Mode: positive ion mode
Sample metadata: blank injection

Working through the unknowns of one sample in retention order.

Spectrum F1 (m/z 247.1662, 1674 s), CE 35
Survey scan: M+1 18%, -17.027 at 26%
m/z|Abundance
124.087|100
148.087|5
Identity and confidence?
Best ion formula, uncertain: C12H19N6+. This spectrum alone may not be enough to confirm it. (p = 0.83).
Peak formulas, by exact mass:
148.087 = C8H10N3+
124.087 = C6H10N3+

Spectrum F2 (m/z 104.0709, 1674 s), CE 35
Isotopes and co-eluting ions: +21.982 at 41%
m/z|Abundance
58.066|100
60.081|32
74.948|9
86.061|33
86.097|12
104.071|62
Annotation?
Likely formula C4H9NO2 ([M+H]+, ion C4H10NO2+). (p = 0.72).
Peak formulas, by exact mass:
104.071 = C4H10NO2+ precursor
86.061 = C4H8NO+
60.081 = C3H10N+
58.066 = C3H8N+

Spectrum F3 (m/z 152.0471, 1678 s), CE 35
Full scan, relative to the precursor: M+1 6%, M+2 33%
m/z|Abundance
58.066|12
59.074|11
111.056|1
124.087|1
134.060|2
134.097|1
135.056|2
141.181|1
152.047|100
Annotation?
Likely formula C6H11NO ([M+K]+, ion C6H11KNO+). This ion alone may not settle the call. (p = 0.79).
Peak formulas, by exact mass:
152.047 = C6H11KNO+ precursor
58.066 = C3H8N+
